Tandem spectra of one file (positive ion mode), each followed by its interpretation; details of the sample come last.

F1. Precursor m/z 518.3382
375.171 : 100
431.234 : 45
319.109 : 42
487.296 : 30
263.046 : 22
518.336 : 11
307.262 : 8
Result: Candidate ion formulas, none certain: C30H49NO4P+ 0.36. Mass differences fit CH5N to 487.296. tR 6.4 min.

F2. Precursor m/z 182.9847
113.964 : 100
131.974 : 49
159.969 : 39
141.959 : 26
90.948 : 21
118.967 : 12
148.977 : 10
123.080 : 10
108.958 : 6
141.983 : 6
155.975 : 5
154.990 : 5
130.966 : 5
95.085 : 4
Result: Likely inorganic or metal-containing ion. Confidence 0.80. tR 7.1 min.

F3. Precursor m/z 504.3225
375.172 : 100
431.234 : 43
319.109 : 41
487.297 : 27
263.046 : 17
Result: Tentatively CC(C)(C)c1cc2c(c(C(C)(C)C)c1)OP(=O)(O)Oc1c(cc(C(C)(C)C)cc1C(C)(C)C)C2 (C29H43O4P, [M+NH4]+). Confidence 0.63. tR 6.5 min.
Peak assignments: 263.046 C13H12O4P+; 319.109 C17H20O4P+; 375.172 C21H28O4P+; 431.234 C25H36O4P+ loss of C4H11N; 487.297 C29H44O4P+ loss of NH3
Chance of each structure for C29H43O4P [M+NH4]+: CC(C)(C)c1cc2c(c(C(C)(C)C)c1)OP(=O)(O)Oc1c(cc(C(C)(C)C)cc1C(C)(C)C)C2 63%; something else 37%

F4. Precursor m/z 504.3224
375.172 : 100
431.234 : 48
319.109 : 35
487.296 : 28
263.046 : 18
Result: Tentatively CC(C)(C)c1cc2c(c(C(C)(C)C)c1)OP(=O)(O)Oc1c(cc(C(C)(C)C)cc1C(C)(C)C)C2 (C29H43O4P, [M+NH4]+). Confidence 0.63. tR 6.7 min.
Peak assignments: 263.046 C13H12O4P+; 319.109 C17H20O4P+; 375.172 C21H28O4P+; 431.234 C25H36O4P+ loss of C4H11N; 487.296 C29H44O4P+ loss of NH3
Chance of each structure for C29H43O4P [M+NH4]+: CC(C)(C)c1cc2c(c(C(C)(C)C)c1)OP(=O)(O)Oc1c(cc(C(C)(C)C)cc1C(C)(C)C)C2 63%; something else 37%

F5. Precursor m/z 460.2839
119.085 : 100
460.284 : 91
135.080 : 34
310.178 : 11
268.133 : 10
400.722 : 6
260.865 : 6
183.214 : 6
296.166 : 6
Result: Best ion formula, uncertain: C30H38NO3+. Confidence 0.76. tR 7.2 min.
Peak assignments: 119.085 C9H11+; 135.080 C9H11O+; 268.133 C17H18NO2+; 460.284 precursor

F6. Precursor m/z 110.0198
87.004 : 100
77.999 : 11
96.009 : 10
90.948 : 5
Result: Probably not a sample metabolite as such: magnesium adduct ion, MgC2H4N3O+. Confidence 0.92. tR 6.2 min.

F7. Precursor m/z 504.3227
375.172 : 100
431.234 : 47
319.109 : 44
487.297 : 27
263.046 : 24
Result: Tentatively CC(C)(C)c1cc2c(c(C(C)(C)C)c1)OP(=O)(O)Oc1c(cc(C(C)(C)C)cc1C(C)(C)C)C2 (C29H43O4P, [M+NH4]+). Confidence 0.63. tR 6.6 min.
Peak assignments: 263.046 C13H12O4P+; 319.109 C17H20O4P+; 375.172 C21H28O4P+; 431.234 C25H36O4P+ loss of C4H11N; 487.297 C29H44O4P+ loss of NH3
Chance of each structure for C29H43O4P [M+NH4]+: CC(C)(C)c1cc2c(c(C(C)(C)C)c1)OP(=O)(O)Oc1c(cc(C(C)(C)C)cc1C(C)(C)C)C2 63%; something else 37%

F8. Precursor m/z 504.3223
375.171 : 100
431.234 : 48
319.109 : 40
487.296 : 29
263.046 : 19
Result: Tentatively CC(C)(C)c1cc2c(c(C(C)(C)C)c1)OP(=O)(O)Oc1c(cc(C(C)(C)C)cc1C(C)(C)C)C2 (C29H43O4P, [M+NH4]+). Confidence 0.63. tR 6.4 min.
Peak assignments: 263.046 C13H12O4P+; 319.109 C17H20O4P+; 375.171 C21H28O4P+; 431.234 C25H36O4P+ loss of C4H11N; 487.296 C29H44O4P+ loss of NH3
Chance of each structure for C29H43O4P [M+NH4]+: CC(C)(C)c1cc2c(c(C(C)(C)C)c1)OP(=O)(O)Oc1c(cc(C(C)(C)C)cc1C(C)(C)C)C2 63%; something else 37%

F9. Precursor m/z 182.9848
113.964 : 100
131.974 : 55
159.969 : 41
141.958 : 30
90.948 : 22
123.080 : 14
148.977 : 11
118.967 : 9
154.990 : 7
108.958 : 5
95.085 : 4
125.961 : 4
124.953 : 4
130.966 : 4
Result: Likely inorganic or metal-containing ion. Confidence 0.80. tR 6.9 min.

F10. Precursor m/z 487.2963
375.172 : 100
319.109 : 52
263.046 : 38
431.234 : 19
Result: Tentatively CC(C)(C)c1cc2c(c(C(C)(C)C)c1)OP(=O)(O)Oc1c(cc(C(C)(C)C)cc1C(C)(C)C)C2 (C29H43O4P, [M+H]+). Confidence 0.54. tR 6.3 min.
Peak assignments: 263.046 C13H12O4P+; 319.109 C17H20O4P+; 375.172 C21H28O4P+; 431.234 C25H36O4P+ loss of C4H8
Chance of each structure for C29H43O4P [M+H]+: CC(C)(C)c1cc2c(c(C(C)(C)C)c1)OP(=O)(O)Oc1c(cc(C(C)(C)C)cc1C(C)(C)C)C2 54%; CC(C)(C)c1ccc2c(C(C)(C)C)c1Cc1c(C(C)(C)C)ccc(c1C(C)(C)C)OP(=O)(O)O2 4%; COP1(=O)Oc2c(cc(C(C)(C)C)cc2C(C)(C)C)-c2cc(C(C)(C)C)cc(C(C)(C)C)c2O1 4%; CC(C)(C)c1cc2c(c(C(C)(C)C)c1)Cc1c(cc(C(C)(C)C)cc1C(C)(C)C)OP(=O)(O)O2 4%; something else 34%

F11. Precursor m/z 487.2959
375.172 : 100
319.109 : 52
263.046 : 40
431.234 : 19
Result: Tentatively CC(C)(C)c1cc2c(c(C(C)(C)C)c1)OP(=O)(O)Oc1c(cc(C(C)(C)C)cc1C(C)(C)C)C2 (C29H43O4P, [M+H]+). Confidence 0.54. tR 6.2 min.
Peak assignments: 263.046 C13H12O4P+; 319.109 C17H20O4P+; 375.172 C21H28O4P+; 431.234 C25H36O4P+ loss of C4H8
Chance of each structure for C29H43O4P [M+H]+: CC(C)(C)c1cc2c(c(C(C)(C)C)c1)OP(=O)(O)Oc1c(cc(C(C)(C)C)cc1C(C)(C)C)C2 54%; CC(C)(C)c1ccc2c(C(C)(C)C)c1Cc1c(C(C)(C)C)ccc(c1C(C)(C)C)OP(=O)(O)O2 4%; COP1(=O)Oc2c(cc(C(C)(C)C)cc2C(C)(C)C)-c2cc(C(C)(C)C)cc(C(C)(C)C)c2O1 4%; CC(C)(C)c1cc2c(c(C(C)(C)C)c1)Cc1c(cc(C(C)(C)C)cc1C(C)(C)C)OP(=O)(O)O2 4%; something else 34%

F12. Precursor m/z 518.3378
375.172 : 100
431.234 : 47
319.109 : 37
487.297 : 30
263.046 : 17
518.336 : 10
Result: Candidate ion formulas, none certain: C30H49NO4P+ 0.40. Mass differences fit CH5N to 487.297. tR 6.3 min.

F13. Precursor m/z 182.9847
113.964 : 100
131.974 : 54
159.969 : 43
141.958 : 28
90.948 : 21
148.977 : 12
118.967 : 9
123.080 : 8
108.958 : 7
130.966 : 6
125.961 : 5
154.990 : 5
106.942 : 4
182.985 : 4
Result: Likely inorganic or metal-containing ion. Confidence 0.80. tR 6.4 min.

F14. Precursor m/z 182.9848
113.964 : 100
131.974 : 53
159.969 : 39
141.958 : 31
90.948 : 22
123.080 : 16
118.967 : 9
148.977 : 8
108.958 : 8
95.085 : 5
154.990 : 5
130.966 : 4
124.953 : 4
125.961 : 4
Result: Likely inorganic or metal-containing ion. Confidence 0.80. tR 6.8 min.

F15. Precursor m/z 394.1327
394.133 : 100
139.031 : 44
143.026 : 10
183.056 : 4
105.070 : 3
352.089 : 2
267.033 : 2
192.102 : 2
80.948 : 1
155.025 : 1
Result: Candidate ion formulas, none certain: C21H26Cl2NO2+ 0.37. Fragments with one fitting formula: 105.070 C8H9+. tR 6.8 min.

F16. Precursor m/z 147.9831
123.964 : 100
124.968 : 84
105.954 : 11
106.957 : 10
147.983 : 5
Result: Likely inorganic or metal-containing ion. Confidence 0.80. tR 7.2 min.

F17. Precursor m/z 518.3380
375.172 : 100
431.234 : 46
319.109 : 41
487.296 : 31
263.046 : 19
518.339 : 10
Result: Candidate ion formulas, none certain: C30H49NO4P+ 0.37. Mass differences fit CH5N to 487.296. tR 6.2 min.

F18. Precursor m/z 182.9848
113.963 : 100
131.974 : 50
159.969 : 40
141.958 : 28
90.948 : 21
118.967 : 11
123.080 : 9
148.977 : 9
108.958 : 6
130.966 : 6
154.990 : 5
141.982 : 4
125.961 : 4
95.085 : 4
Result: Likely inorganic or metal-containing ion. Confidence 0.80. tR 7.3 min.

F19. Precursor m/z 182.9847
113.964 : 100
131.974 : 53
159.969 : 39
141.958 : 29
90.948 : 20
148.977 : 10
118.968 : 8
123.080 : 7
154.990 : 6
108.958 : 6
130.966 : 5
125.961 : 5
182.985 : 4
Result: Likely inorganic or metal-containing ion. Confidence 0.80. tR 6.5 min.

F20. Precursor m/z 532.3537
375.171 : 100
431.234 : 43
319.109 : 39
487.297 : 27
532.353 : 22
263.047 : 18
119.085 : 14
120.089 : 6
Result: Best ion formula, uncertain: C31H48NO6+. What was isolated is the M+2 isotope of that ion. tR 6.6 min.

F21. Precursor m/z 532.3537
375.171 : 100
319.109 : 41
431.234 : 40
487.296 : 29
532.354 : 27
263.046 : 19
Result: Candidate ion formulas, none certain: C31H51NO4P+ 0.39. Mass differences fit C2H7N to 487.296. tR 6.3 min.

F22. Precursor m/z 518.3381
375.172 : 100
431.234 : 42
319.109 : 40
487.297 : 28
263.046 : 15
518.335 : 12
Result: Candidate ion formulas, none certain: C30H49NO4P+ 0.44. Mass differences fit CH5N to 487.297. tR 6.6 min.

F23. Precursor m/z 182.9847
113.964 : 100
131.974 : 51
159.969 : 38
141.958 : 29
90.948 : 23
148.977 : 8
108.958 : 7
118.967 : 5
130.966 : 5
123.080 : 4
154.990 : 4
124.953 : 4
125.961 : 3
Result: Likely inorganic or metal-containing ion. Confidence 0.80. tR 6.2 min.

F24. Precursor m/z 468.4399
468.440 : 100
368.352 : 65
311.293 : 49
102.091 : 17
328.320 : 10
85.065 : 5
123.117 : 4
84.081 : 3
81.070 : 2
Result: [M+H]+ of C29H57NO3; probably CCCCCCCCCCCCCCCCCC(=O)OCCN1C(C)(C)CC(O)CC1(C)C or a near isomer. Class: Fatty Acyls. Confidence 0.71. tR 6.5 min.
Peak assignments: 84.081 C5H10N+; 85.065 C5H9O+; 102.091 C5H12NO+; 123.117 C9H15+; 311.293 C20H39O2+; 328.320 C20H42NO2+; 368.352 C23H46NO2+; 468.440 precursor
Chance of each structure for C29H57NO3 [M+H]+: CCCCCCCCCCCCCCCCCC(=O)OCCN1C(C)(C)CC(O)CC1(C)C 71%; something else 29%

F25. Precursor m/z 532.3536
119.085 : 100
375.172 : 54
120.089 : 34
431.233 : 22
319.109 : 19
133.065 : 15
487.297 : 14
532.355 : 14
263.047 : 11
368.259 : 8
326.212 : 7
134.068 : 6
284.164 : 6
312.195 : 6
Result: Mass differences fit C2H7N to 487.297. Fragments with one fitting formula: 119.085 C9H11+. tR 6.7 min.

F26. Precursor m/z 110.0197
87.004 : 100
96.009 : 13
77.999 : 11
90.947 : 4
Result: Probably not a sample metabolite as such: magnesium adduct ion, MgC2H4N3O+. Confidence 0.92. tR 6.4 min.

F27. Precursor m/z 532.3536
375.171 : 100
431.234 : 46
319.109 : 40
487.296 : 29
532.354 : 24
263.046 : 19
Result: Candidate ion formulas, none certain: C31H51NO4P+ 0.42. Mass differences fit C2H7N to 487.296. tR 6.4 min.

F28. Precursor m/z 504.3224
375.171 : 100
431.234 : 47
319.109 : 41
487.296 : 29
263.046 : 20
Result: Tentatively CC(C)(C)c1cc2c(c(C(C)(C)C)c1)OP(=O)(O)Oc1c(cc(C(C)(C)C)cc1C(C)(C)C)C2 (C29H43O4P, [M+NH4]+). Confidence 0.63. tR 6.2 min.
Peak assignments: 263.046 C13H12O4P+; 319.109 C17H20O4P+; 375.171 C21H28O4P+; 431.234 C25H36O4P+ loss of C4H11N; 487.296 C29H44O4P+ loss of NH3
Chance of each structure for C29H43O4P [M+NH4]+: CC(C)(C)c1cc2c(c(C(C)(C)C)c1)OP(=O)(O)Oc1c(cc(C(C)(C)C)cc1C(C)(C)C)C2 63%; something else 37%

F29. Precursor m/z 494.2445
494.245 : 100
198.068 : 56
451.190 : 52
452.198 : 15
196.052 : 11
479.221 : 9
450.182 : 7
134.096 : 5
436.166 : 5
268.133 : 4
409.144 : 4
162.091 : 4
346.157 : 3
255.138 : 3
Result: Candidate ion formulas, none certain: C29H37NO4P+ 0.15. Mass differences fit C3H6 to 452.198. Fragments with one fitting formula: 134.096 C9H12N+. tR 6.9 min.

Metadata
Organism: Homo sapiens
MS platform: Q Exactive
Preparation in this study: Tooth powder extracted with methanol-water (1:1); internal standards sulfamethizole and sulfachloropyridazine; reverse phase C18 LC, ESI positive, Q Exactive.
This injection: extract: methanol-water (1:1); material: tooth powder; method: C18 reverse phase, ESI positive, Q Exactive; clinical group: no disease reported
Title: phase2 1000 teeth
Keywords: Teeth, Stains
MassIVE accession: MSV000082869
